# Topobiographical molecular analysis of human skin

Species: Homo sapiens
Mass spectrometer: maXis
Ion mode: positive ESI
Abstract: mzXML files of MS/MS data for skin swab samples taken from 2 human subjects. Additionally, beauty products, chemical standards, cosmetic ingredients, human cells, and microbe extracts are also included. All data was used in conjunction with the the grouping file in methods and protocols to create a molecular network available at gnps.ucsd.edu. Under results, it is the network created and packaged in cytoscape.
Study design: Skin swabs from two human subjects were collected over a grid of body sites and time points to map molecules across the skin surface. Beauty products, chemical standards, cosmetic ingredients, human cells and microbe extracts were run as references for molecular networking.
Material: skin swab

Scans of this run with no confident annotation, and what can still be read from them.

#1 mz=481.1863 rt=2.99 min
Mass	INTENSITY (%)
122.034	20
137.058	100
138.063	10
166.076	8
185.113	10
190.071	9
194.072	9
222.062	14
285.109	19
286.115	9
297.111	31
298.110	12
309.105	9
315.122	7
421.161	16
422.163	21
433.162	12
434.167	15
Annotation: Neutral losses: C2H4O2 to 421.161. Ion formula probably C27H29O8+. This scan alone may not settle the call.

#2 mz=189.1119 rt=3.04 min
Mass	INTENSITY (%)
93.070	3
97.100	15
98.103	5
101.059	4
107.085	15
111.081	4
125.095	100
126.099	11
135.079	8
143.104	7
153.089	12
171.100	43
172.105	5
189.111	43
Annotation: Neutral losses: H2O to 171.100, 2 H2O to 153.089, CH2O2 + H2O to 125.095. Likely formula C9H16O4 ([M+H]+, ion C9H17O4+).

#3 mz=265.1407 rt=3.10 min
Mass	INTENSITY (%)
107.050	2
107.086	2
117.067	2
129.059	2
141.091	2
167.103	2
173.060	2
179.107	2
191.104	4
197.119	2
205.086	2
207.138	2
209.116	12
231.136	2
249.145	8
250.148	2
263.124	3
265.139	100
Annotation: Ion formula probably C15H21O4+. This scan alone may not settle the call.

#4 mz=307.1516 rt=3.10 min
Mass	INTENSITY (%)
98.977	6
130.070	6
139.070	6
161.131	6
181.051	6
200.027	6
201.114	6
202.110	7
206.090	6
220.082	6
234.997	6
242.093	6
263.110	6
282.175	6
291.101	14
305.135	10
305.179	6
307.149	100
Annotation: Ion formula probably C15H24NaO5+. Another ion of the same compound would help confirm this.

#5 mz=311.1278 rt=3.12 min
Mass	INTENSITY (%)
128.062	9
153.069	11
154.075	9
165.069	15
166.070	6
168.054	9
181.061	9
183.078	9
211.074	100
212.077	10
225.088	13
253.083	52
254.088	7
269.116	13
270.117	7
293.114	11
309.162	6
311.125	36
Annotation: Neutral losses: H2O to 293.114, C2H2O to 269.116, C6H10O4 to 165.069. Ion formula probably C19H19O4+.

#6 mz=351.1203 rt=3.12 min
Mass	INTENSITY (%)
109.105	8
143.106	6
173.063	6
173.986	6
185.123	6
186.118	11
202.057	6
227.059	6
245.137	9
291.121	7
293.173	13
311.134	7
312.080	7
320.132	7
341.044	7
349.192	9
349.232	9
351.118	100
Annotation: Ion formula C19H20NaO5+; adduct and structure open. Another ion of the same compound would help confirm this.

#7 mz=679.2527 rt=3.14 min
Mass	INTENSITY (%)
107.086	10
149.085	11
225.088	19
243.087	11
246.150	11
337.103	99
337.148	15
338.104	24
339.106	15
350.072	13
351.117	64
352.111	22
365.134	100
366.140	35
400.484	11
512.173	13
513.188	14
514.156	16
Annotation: Likely formula C19H20O5 ([2M+Na]+, ion C38H40NaO10+). Another ion of the same compound would help confirm this.

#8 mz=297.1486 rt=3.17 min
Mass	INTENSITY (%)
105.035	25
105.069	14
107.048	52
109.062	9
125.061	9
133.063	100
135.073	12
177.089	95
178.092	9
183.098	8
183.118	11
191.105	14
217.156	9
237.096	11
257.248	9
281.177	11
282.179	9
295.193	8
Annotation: Fragments: 191.105 C12H15O2+, 177.089 C11H13O2+, 133.063 C9H9O+, 125.061 C7H9O2+, 107.048 C7H7O+, 105.069 C8H9+. Ion formula probably C19H21O3+. Possibly formed in the source.
